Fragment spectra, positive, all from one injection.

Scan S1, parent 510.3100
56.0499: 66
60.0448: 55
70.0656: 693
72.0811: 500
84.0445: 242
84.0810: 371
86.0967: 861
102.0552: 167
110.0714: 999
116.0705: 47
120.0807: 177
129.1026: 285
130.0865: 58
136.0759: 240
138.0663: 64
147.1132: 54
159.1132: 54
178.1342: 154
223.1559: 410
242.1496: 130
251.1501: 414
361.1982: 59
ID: Low-mass fragments fit 159.1132 C7H15N2O2+, 147.1132 C6H15N2O2+, 138.0663 C6H8N3O+, 136.0759 C8H10NO+, 130.0865 C6H12NO2+, 129.1026 C6H13N2O+, 120.0807 C8H10N+, 110.0714 C5H8N3+, 102.0552 C4H8NO2+, 86.0967 C5H12N+, 84.0810 C5H10N+, 84.0445 C4H6NO+, 72.0811 C4H10N+, 70.0656 C4H8N+, 60.0448 C2H6NO+, 56.0499 C3H6N+. Possible markers: 136.0759 (tyrosine immonium), 120.0807 (phenylalanine immonium), 110.0714 (histidine immonium). Elutes at 2.5 min.

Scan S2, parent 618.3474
70.0655: 219 "C4H8N+"
72.0811: 332 "C4H10N+"
74.0605: 83 "C3H8NO+"
84.0445: 100 "C4H6NO+"
84.0809: 105 "C5H10N+"
86.0966: 999 "C5H12N+"
101.0712: 110 "C4H9N2O+"
102.0550: 80 "C4H8NO2+"
104.0529: 61
110.0713: 73 "C5H8N3+"
129.1023: 197 "C6H13N2O+"
185.1642: 61 "C10H21N2O+"
211.1069: 55
228.1351: 93 "C10H18N3O3+"
230.1131: 187 "C9H16N3O4+"
231.0987: 95
254.1499: 387 "C12H20N3O3+"
272.1612: 72
329.9146: 51
393.4562: 52
403.7333: 50
551.9156: 53
ID: Tentative composition C26H48N7O10+. Estimated probability 0.75. Elutes at 2.1 min.
Ranked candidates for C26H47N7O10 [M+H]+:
0.12 CC(C)CC(NC(=O)C(NC(=O)CN)C(C)O)C(=O)NC(C(=O)NC(CCC(N)=O)C(=O)NC(C(=O)O)C(C)O)C(C)C (in silico)
0.88 not listed

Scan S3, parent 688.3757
70.0654: 327 "C4H8N+"
72.0812: 162 "C4H10N+"
84.0447: 52 "C4H6NO+"
84.0808: 162 "C5H10N+"
86.0966: 332 "C5H12N+"
102.0551: 46 "C4H8NO2+"
110.0713: 77 "C5H8N3+"
129.1023: 256 "C6H13N2O+"
130.0867: 41 "C6H12NO2+"
132.0533: 46 "C5H7N3Na+"
155.0819: 63 "C7H11N2O2+"
231.1218: 66 "C10H16N4NaO+"
344.2063: 312
372.1981: 41
401.2271: 70
447.2327: 518
514.3117: 458
515.3147: 54
560.3167: 295
561.3102: 42
643.3544: 119 "C29H48N8NaO7+"
688.3759: 999 "C30H51N9NaO8+ (precursor)"
ID: Ion C30H51N9NaO8+, likely [M+Na]+ of C30H51N9O8; structure open. Estimated probability 0.90. Elutes at 2.4 min.

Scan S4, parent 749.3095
70.0655: 286 "C4H8N+"
72.0810: 93 "C4H10N+"
84.0446: 80 "C4H6NO+"
84.0811: 74 "C5H10N+"
86.0965: 338 "C5H12N+"
104.0524: 75
116.0706: 255 "C5H10NO2+"
120.0809: 999 "C8H10N+"
129.0659: 235 "C5H9N2O2+"
129.1023: 137 "C6H13N2O+"
173.0550: 89
177.1024: 637 "C10H13N2O+"
187.1080: 71 "C8H15N2O3+"
203.1186: 384 "C12H15N2O+"
205.0974: 333 "C11H13N2O2+"
231.0599: 91
231.1132: 85 "C13H15N2O2+"
244.0931: 269 "C9H14N3O5+"
276.1327: 105
359.1215: 93
585.4037: 79
671.0450: 69
ID: Tentative composition C32H45N8O13+. Estimated probability 0.58. Elutes at 2.3 min.

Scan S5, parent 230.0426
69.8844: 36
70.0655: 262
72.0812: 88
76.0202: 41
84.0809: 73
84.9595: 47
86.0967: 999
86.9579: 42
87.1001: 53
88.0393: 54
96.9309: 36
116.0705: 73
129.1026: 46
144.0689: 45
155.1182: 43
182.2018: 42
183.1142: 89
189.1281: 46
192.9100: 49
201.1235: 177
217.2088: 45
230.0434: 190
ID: Tentative composition C10H9NNaO4+. Another ion of the same compound would help confirm this. Some main peaks are unassigned, so the spectrum may be mixed. Elutes at 2.0 min.

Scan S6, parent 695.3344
70.0656: 546 "C4H8N+"
72.0811: 260 "C4H10N+"
84.0446: 227 "C4H6NO+"
84.0811: 286 "C5H10N+"
86.0966: 999 "C5H12N+"
88.0395: 86 "C3H6NO2+"
101.0711: 125 "C4H9N2O+"
110.0713: 257 "C5H8N3+"
120.0813: 95 "C8H10N+"
129.1023: 222 "C6H13N2O+"
136.0759: 83 "C8H10NO+"
159.0767: 123 "C6H11N2O3+"
183.1141: 75
187.0713: 79
187.1080: 78 "C8H15N2O3+"
234.1452: 110 "C9H20N3O4+"
351.1666: 104
397.1708: 85
525.2293: 114
578.2899: 86 "C24H41N7NaO8+"
624.2972: 76
695.3339: 843 "C28H48N8NaO11+ (precursor)"
ID: Tentative composition C28H48N8NaO11+. Another ion of the same compound would help confirm this. Estimated probability 0.63. Elutes at 2.5 min.

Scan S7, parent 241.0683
159.0655: 317 "C7H11O4+"
181.0473: 999 "C7H10NaO4+"
241.0683: 619 "C9H14NaO6+ (precursor)"
ID: Likely triacetin, CC(=O)OCC(COC(C)=O)OC(C)=O (C9H14O6, [M+Na]+). Class: Glycerolipids. Estimated probability 0.89. Elutes at 1.7 min.
Ranked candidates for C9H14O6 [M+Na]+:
0.89 triacetin, CC(=O)OCC(COC(C)=O)OC(C)=O
0.11 not listed

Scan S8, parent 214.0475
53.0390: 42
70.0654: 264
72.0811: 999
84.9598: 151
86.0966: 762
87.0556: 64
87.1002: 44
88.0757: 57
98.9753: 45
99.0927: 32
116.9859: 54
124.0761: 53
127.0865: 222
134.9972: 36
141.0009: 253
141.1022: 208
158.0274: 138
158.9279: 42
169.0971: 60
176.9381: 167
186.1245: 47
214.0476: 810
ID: The ion is C10H9NNaO3+. Another ion of the same compound would help confirm this. Some main peaks are unassigned, so the spectrum may be mixed. Elutes at 2.1 min.

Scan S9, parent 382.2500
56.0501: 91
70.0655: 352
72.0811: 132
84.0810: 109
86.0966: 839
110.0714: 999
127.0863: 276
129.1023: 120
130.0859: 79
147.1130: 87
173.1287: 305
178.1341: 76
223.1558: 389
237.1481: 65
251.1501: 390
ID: Low-mass fragments fit 173.1287 C8H17N2O2+, 147.1130 C6H15N2O2+, 129.1023 C6H13N2O+, 110.0714 C5H8N3+, 86.0966 C5H12N+, 84.0810 C5H10N+, 72.0811 C4H10N+, 70.0655 C4H8N+, 56.0501 C3H6N+. Possible markers: 110.0714 (histidine immonium), 86.0966 (leucine or isoleucine immonium), 70.0655 (proline immonium). Elutes at 1.9 min.

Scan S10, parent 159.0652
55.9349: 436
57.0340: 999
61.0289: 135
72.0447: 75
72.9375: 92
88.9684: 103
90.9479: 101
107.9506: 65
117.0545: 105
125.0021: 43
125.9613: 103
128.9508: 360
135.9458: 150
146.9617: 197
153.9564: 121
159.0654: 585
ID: Tentative composition C7H11O4+. May be an in-source fragment. Elutes at 1.7 min.

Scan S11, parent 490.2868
70.0655: 278 "C4H8N+"
72.0810: 185 "C4H10N+"
74.0605: 47 "C3H8NO+"
84.0446: 77 "C4H6NO+"
84.0808: 144 "C5H10N+"
86.0966: 999 "C5H12N+"
102.0548: 62 "C4H8NO2+"
110.0717: 110 "C5H8N3+"
120.0808: 120 "C8H10N+"
129.1024: 220 "C6H13N2O+"
130.0865: 83 "C6H12NO2+"
143.1181: 71 "C7H15N2O+"
157.1336: 95 "C8H17N2O+"
159.0769: 37
171.0765: 87 "C7H11N2O3+"
173.1287: 270 "C8H17N2O2+"
185.0919: 72 "C8H13N2O3+"
185.1284: 92 "C9H17N2O2+"
201.1236: 222 "C9H17N2O3+"
242.1126: 111
260.1238: 64 "C10H18N3O5+"
314.2079: 99 "C15H28N3O4+"
ID: Ion C21H40N5O8+, likely [M+H]+ of C21H39N5O8; structure open. This scan alone may not settle the call. Estimated probability 0.81. Elutes at 2.3 min.

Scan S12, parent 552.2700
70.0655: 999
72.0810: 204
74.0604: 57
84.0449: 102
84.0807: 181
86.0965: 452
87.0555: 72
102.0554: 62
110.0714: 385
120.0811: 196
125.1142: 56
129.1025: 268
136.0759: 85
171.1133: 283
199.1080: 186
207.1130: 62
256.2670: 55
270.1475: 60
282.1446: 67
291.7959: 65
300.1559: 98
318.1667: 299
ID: Low-mass fragments fit 171.1133 C8H15N2O2+, 136.0759 C8H10NO+, 129.1025 C6H13N2O+, 120.0811 C8H10N+, 110.0714 C5H8N3+, 102.0554 C4H8NO2+, 87.0555 C3H7N2O+, 86.0965 C5H12N+, 84.0807 C5H10N+, 84.0449 C4H6NO+, 74.0604 C3H8NO+, 72.0810 C4H10N+, 70.0655 C4H8N+. Possible markers: 120.0811 (phenylalanine immonium), 110.0714 (histidine immonium), 86.0965 (leucine or isoleucine immonium). Candidate ion formulas, none certain: C30H38N3O7+ (score 0.25, explains 97%). Elutes at 2.1 min.

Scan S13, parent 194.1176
58.0656: 204 "C3H8N+"
135.0442: 746 "C8H7O2+"
136.0478: 30
194.1178: 999 "C11H16NO2+ (precursor)"
ID: Tentatively (4-carboxyphenyl)methyl-trimethylazanium, C[N+](C)(C)Cc1ccc(C(=O)O)cc1 (C11H16NO2, [M]+). Estimated probability 0.58. Elutes at 1.8 min.
Ranked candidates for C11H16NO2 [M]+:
0.58 (4-carboxyphenyl)methyl-trimethylazanium, C[N+](C)(C)Cc1ccc(C(=O)O)cc1
0.06 (3-carboxyphenyl)methyl-trimethylazanium, C[N+](C)(C)Cc1cccc(C(=O)O)c1
0.36 not listed

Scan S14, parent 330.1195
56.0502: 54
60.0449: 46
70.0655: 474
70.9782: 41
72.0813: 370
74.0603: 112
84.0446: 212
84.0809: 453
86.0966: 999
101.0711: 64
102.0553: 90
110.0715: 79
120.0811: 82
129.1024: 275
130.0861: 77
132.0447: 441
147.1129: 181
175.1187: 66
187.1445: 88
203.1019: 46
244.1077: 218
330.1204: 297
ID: Candidate ion formulas, none certain: C15H16N5O4+ (score 0.56, explains 96%). Top candidate: [M+H]+ of C15H15N5O4. If C15H16N5O4+: fragment formulas: 244.1077 C13H14N3O2+, 132.0447 C8H6NO+, 120.0811 C8H10N+, 110.0715 C5H8N3+, 102.0553 C4H8NO2+, 101.0711 C4H9N2O+, 84.0809 C5H10N+, 84.0446 C4H6NO+, 74.0603 C3H8NO+, 72.0813 C4H10N+, 70.0655 C4H8N+, 60.0449 C2H6NO+, 56.0502 C3H6N+. Elutes at 2.1 min.

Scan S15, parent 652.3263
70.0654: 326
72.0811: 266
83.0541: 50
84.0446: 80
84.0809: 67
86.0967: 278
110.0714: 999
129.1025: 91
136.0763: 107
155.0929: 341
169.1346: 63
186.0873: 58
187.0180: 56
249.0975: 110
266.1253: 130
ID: Low-mass fragments fit 155.0929 C6H11N4O+, 136.0763 C8H10NO+, 129.1025 C6H13N2O+, 110.0714 C5H8N3+, 86.0967 C5H12N+, 84.0809 C5H10N+, 84.0446 C4H6NO+, 72.0811 C4H10N+, 70.0654 C4H8N+. Possible markers: 110.0714 (histidine immonium), 86.0967 (leucine or isoleucine immonium), 70.0654 (proline immonium). Elutes at 2.3 min.

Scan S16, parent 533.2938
60.0448: 91 "C2H6NO+"
70.0655: 176 "C4H8N+"
72.0811: 999 "C4H10N+"
84.0446: 56 "C4H6NO+"
84.0810: 103 "C5H10N+"
86.0966: 342 "C5H12N+"
129.1024: 137 "C6H13N2O+"
136.0756: 55 "C8H10NO+"
145.0611: 105 "C5H9N2O3+"
169.0973: 66 "C8H13N2O2+"
173.1287: 517 "C8H17N2O2+"
187.1078: 91 "C8H15N2O3+"
199.1075: 56 "C9H15N2O3+"
201.1235: 313 "C9H17N2O3+"
213.1243: 84 "C10H17N2O3+"
226.1198: 59 "C10H16N3O3+"
244.1294: 162 "C10H18N3O4+"
264.1348: 78 "C13H18N3O3+"
313.1504: 127
327.1666: 101
331.1613: 98 "C13H23N4O6+"
426.2358: 103 "C19H32N5O6+"
ID: Tentative composition C22H41N6O9+. Estimated probability 0.56. Elutes at 2.3 min.

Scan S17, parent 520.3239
70.0655: 166 "C4H8N+"
72.0811: 125 "C4H10N+"
84.0447: 71 "C4H6NO+"
84.0810: 98 "C5H10N+"
86.0966: 280 "C5H12N+"
101.0711: 47 "C4H9N2O+"
110.0714: 999 "C5H8N3+"
113.0711: 91 "C5H9N2O+"
129.1021: 107 "C6H13N2O+"
138.0663: 81 "C6H8N3O+"
164.1184: 245 "C9H14N3+"
178.1339: 71 "C10H16N3+"
185.1654: 46 "C10H21N2O+"
192.1131: 50 "C10H14N3O+"
209.1399: 616 "C10H17N4O+"
237.1350: 298 "C11H17N4O2+"
308.1719: 73 "C14H22N5O3+"
332.2097: 77
407.2403: 118 "C19H31N6O4+"
421.2566: 44 "C20H33N6O4+"
492.3321: 61
520.3257: 72 "C25H42N7O5+ (precursor)"
ID: Ion C25H42N7O5+, likely [M+H]+ of C25H41N7O5; structure open. Class: Carboxylic acids and derivatives. Estimated probability 0.88. Elutes at 2.4 min.

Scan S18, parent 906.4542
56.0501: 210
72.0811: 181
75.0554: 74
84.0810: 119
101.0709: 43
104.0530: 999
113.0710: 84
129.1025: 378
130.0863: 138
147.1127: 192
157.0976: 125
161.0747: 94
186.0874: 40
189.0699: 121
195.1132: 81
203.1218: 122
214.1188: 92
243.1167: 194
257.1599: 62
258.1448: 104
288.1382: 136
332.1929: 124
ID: Low-mass fragments fit 157.0976 C7H13N2O2+, 147.1127 C6H15N2O2+, 130.0863 C6H12NO2+, 129.1025 C6H13N2O+, 113.0710 C5H9N2O+, 84.0810 C5H10N+, 75.0554 C2H7N2O+, 72.0811 C4H10N+, 56.0501 C3H6N+. Elutes at 2.4 min.

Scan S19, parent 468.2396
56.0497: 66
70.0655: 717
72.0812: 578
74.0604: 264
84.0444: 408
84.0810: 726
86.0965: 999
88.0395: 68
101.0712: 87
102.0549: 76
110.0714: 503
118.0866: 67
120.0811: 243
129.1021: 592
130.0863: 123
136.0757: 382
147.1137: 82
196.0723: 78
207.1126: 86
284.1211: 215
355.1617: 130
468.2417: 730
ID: Low-mass fragments fit 136.0757 C8H10NO+, 130.0863 C6H12NO2+, 129.1021 C6H13N2O+, 120.0811 C8H10N+, 118.0866 C5H12NO2+, 110.0714 C5H8N3+, 102.0549 C4H8NO2+, 101.0712 C4H9N2O+, 88.0395 C3H6NO2+, 86.0965 C5H12N+, 84.0810 C5H10N+, 84.0444 C4H6NO+, 74.0604 C3H8NO+, 72.0812 C4H10N+, 70.0655 C4H8N+, 56.0497 C3H6N+. Possible markers: 136.0757 (tyrosine immonium), 120.0811 (phenylalanine immonium), 110.0714 (histidine immonium). Candidate ion formulas, none certain: C28H30N5O2+ (score 0.34, explains 91%). Elutes at 2.2 min.

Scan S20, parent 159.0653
53.0391: 54 "C4H5+"
55.9349: 365
57.0340: 999 "C3H5O+"
60.0448: 64
61.0289: 138 "C2H5O2+"
72.0447: 88
72.0811: 69
72.9374: 80
87.0555: 49
88.9685: 67
90.9477: 87
107.9504: 56
117.0548: 121 "C5H9O3+"
125.9610: 114
128.9510: 277
132.0810: 64
135.9457: 147
146.9614: 216
153.9556: 97
159.0653: 535 "C7H11O4+ (precursor)"
ID: Tentative composition C7H11O4+. Estimated probability 0.74. Elutes at 2.3 min.
Ranked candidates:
0.28 Glyceryl diacetate, CC(=O)OCC(CO)OC(C)=O as [M+H-H2O]+
0.06 (3-acetyloxy-2-hydroxypropyl) acetate, CC(=O)OCC(O)COC(C)=O as [M+H-H2O]+
0.03 2-acetyloxyprop-1-enyl acetate, CC(=O)OC=C(C)OC(C)=O as [M+H]+
0.63 not listed

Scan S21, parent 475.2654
60.0448: 53 "C2H6NO+"
70.0655: 353 "C4H8N+"
72.0812: 209 "C4H10N+"
84.0446: 115 "C4H6NO+"
84.0809: 294 "C5H10N+"
86.0965: 999 "C5H12N+"
87.0555: 188 "C3H7N2O+"
102.0550: 68 "C4H8NO2+"
110.0713: 134 "C5H8N3+"
116.0709: 41 "C5H10NO2+"
120.0810: 114 "C8H10N+"
128.1075: 56 "C7H14NO+"
129.1024: 381 "C6H13N2O+"
136.0756: 47 "C8H10NO+"
147.1125: 55 "C6H15N2O2+"
173.1285: 436 "C8H17N2O2+"
175.1185: 43 "C6H15N4O2+"
201.1241: 64 "C9H17N2O3+"
249.0960: 108 "C9H14N4NaO3+"
362.1806: 119 "C15H25N5NaO4+"
369.8141: 41
475.2692: 199 "C21H36N6NaO5+ (precursor)"
ID: Ion C21H36N6NaO5+, likely [M+Na]+ of C21H36N6O5; structure open. Another ion of the same compound would help confirm this. Estimated probability 0.76. Elutes at 2.1 min.

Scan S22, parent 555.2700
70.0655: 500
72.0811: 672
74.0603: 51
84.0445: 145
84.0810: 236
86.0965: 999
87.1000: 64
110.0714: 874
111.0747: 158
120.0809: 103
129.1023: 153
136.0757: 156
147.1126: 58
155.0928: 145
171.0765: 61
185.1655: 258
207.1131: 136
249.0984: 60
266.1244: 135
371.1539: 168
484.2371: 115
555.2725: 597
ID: Low-mass fragments fit 171.0765 C7H11N2O3+, 155.0928 C6H11N4O+, 147.1126 C6H15N2O2+, 136.0757 C8H10NO+, 129.1023 C6H13N2O+, 120.0809 C8H10N+, 110.0714 C5H8N3+, 86.0965 C5H12N+, 84.0810 C5H10N+, 84.0445 C4H6NO+, 74.0603 C3H8NO+, 72.0811 C4H10N+, 70.0655 C4H8N+. Possible markers: 136.0757 (tyrosine immonium), 110.0714 (histidine immonium), 86.0965 (leucine or isoleucine immonium). Elutes at 2.3 min.

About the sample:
Organism: Mus musculus
MS platform: Q Exactive
Preparation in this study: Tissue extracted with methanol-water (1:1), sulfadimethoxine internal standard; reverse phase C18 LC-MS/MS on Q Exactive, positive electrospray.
Sample: extract: methanol-water (1:1); method: reverse phase C18, positive ESI, Q Exactive; material: colon
Dataset: ABX 3D Mouse Plates 1-16
